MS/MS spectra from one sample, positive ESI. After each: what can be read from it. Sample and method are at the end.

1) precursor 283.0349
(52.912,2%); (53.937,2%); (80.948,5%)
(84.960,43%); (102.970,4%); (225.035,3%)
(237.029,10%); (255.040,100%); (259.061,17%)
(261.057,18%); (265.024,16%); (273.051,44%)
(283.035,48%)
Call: Likely calcium adduct ion: CaC8H11N4O5+. Confidence 0.64. tR 38 s.

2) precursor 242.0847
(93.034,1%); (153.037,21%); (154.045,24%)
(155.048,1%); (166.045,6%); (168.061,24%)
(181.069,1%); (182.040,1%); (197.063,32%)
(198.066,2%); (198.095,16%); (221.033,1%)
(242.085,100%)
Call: Neutral losses: CO2 to 198.095, CH3NO to 197.063. Formula candidates: C11H16NO3S+ (score 0.80, explains 90%). If right, neutral C11H15NO3S, [M+H]+. If C11H16NO3S+: fragments: 198.095 C10H16NOS+, 197.063 C10H13O2S+, 181.069 C10H13OS+, 153.037 C8H9OS+. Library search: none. tR 17 s.

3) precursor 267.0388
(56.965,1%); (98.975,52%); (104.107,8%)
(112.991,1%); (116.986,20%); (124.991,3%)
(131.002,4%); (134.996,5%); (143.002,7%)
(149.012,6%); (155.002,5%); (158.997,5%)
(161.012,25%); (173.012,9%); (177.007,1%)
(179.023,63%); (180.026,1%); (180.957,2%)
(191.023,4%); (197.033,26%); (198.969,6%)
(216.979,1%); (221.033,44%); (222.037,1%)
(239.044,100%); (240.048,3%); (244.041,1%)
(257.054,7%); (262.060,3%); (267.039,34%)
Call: Reads as metal adduct ion. Confidence 0.75. tR 16 s.

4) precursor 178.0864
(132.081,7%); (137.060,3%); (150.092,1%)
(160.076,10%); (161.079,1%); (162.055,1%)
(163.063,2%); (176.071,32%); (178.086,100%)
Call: The ion is C10H12NO2+. tR 17 s.

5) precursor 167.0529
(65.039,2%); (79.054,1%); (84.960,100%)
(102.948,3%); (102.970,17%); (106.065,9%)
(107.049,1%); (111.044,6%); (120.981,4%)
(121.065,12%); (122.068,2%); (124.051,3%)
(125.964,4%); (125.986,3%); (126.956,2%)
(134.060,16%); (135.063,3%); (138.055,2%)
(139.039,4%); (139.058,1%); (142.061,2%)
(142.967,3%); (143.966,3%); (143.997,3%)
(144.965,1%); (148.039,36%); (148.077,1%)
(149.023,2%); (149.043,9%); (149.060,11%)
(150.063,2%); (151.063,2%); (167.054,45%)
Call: No confident formula. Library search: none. tR 29 s.

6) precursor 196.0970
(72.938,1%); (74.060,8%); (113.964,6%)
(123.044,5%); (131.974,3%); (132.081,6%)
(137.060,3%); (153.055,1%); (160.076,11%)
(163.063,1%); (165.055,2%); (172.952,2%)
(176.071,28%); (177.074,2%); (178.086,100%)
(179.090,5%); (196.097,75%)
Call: Tentatively N-methyl-4,6,7-trihydroxy-1,2,3,4-tetrahydroisoquinoline, CN1Cc2cc(O)c(O)cc2C(O)C1 (C10H13NO3, [M+H]+). Confidence 0.55. tR 18 s.
Chance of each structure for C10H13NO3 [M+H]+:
- N-methyl-4,6,7-trihydroxy-1,2,3,4-tetrahydroisoquinoline, CN1Cc2cc(O)c(O)cc2C(O)C1: 55%
- 2-methyl-3,4-dihydro-1H-isoquinoline-4,7,8-triol, CN1Cc2c(ccc(O)c2O)C(O)C1: 9%
- CN1Cc2cc(O)c(O)cc2CC1O (in silico): 3%
- none of these: 33%
Assigned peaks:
- m/z 74.060 C3H8NO+
- m/z 123.044 C7H7O2+
- m/z 132.081 C9H10N+
- m/z 160.076 C10H10NO+
- m/z 178.086 C10H12NO2+
- m/z 196.097 precursor

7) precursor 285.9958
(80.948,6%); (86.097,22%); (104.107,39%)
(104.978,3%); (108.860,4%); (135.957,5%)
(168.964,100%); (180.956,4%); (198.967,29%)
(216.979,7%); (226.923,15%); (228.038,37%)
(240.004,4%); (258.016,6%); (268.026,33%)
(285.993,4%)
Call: Neutral losses: C3H9N to 226.923. No confident formula. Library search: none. tR 16 s.

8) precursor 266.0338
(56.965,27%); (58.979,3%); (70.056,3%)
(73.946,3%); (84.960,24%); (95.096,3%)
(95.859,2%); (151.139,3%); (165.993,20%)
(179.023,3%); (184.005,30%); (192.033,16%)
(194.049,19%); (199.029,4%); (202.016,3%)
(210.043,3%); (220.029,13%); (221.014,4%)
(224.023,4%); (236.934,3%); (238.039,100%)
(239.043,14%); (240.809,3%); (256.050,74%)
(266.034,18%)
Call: Likely calcium adduct ion: CaC10H12NO5+. Confidence 0.89. tR 22 s.

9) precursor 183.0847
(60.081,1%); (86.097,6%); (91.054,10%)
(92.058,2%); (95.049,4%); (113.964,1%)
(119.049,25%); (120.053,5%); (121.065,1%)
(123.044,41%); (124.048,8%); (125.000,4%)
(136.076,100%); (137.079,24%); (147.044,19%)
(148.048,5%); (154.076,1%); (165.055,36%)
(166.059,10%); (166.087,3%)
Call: [M+H]+ of C9H11NO3, probably Tyrosine, NC(Cc1ccc(O)cc1)C(=O)O. What was isolated is the M+1 isotope of that ion. Confidence 0.86. tR 22 s.

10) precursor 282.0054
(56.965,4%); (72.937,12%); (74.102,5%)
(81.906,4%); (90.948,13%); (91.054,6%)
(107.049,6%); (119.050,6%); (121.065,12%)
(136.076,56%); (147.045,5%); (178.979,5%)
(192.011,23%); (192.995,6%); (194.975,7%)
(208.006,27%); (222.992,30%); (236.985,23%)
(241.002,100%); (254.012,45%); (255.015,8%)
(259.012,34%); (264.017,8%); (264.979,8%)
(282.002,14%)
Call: Neutral losses: CH3NO to 236.985, C2H2O3 to 208.006. No confident formula. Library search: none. tR 21 s.

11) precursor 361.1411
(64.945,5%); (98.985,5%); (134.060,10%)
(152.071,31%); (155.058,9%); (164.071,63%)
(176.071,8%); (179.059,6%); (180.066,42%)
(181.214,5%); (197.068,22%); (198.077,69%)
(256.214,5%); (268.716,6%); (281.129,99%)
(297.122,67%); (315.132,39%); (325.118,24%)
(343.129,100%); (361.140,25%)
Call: Formula candidates: C18H21N2O6+ (score 0.62, explains 70%). If right, neutral C18H20N2O6, [M+H]+. If C18H21N2O6+: main product ions: 343.129 C18H19N2O5+, 325.118 C18H17N2O4+, 281.129 C17H17N2O2+, 198.077 C9H12NO4+, 180.066 C9H10NO3+, 176.071 C10H10NO2+, 164.071 C9H10NO2+, 152.071 C8H10NO2+, 134.060 C8H8NO+. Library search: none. tR 21 s.

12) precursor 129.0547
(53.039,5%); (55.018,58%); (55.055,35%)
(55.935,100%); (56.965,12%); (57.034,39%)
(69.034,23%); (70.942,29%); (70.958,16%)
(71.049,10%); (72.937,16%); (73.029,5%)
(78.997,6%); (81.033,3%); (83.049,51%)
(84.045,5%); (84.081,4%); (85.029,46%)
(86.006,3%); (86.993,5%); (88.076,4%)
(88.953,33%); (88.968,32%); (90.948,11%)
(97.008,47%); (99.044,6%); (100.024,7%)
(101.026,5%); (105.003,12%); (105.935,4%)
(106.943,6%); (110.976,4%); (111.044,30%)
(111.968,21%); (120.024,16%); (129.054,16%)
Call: Best ion formula, uncertain: C6H9O3+. This spectrum alone may not be enough to confirm it. tR 17 s.

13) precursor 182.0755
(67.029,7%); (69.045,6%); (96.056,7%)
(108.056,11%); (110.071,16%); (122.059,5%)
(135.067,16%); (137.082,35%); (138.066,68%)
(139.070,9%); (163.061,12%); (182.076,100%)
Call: No confident formula. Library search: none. tR 37 s.

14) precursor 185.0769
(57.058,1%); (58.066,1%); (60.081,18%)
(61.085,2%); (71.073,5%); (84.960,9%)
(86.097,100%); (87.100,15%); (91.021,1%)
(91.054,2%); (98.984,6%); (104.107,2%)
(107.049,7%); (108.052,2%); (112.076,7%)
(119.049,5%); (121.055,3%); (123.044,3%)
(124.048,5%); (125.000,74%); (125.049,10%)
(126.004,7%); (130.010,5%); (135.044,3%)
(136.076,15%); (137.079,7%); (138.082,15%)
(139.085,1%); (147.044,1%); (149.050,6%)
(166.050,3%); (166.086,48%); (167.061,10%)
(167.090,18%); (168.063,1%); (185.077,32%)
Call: [M]+ of C5H15NO4P, probably Phosphocholine, C[N+](C)(C)CCOP(=O)([O-])O. What was isolated is the M+1 isotope of that ion. Confidence 0.87. tR 21 s.

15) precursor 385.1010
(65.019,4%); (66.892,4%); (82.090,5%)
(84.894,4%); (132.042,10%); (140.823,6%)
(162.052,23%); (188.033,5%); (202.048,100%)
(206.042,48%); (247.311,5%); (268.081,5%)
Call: Formula candidates: C17H18N2NaO7+ (score 0.47, explains 64%). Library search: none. tR 26 s.

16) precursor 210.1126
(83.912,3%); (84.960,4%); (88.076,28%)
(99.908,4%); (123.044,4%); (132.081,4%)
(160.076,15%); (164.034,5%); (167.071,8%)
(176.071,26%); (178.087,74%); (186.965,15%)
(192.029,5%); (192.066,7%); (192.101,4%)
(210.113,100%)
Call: Ion C11H16NO3+, likely [M+H]+ of C11H15NO3; structure open. Confidence 0.72. tR 23 s.
Chance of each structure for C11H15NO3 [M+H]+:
- COC(=O)C1=CNCC2C(CO)C=CC12: 13%
- COC(=O)C1=CNCC2C(CO)=CCC12: 13%
- none of these: 74%
Assigned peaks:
- m/z 88.076 C4H10NO+
- m/z 123.044 C7H7O2+
- m/z 132.081 C9H10N+
- m/z 160.076 C10H10NO+
- m/z 167.071 C9H11O3+
- m/z 176.071 C10H10NO2+
- m/z 178.087 C10H12NO2+
- m/z 192.101 C11H14NO2+
- m/z 210.113 precursor

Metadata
Instrument: Q Exactive
Sample metadata: run type: standard; material: Sigma chemical standard mixture; method: C18 reversed-phase UHPLC, Q Exactive, LC-MS/MS
Project: ONR - Primary - Standards
Tags: metabolomics, ONR, SEED, Standards
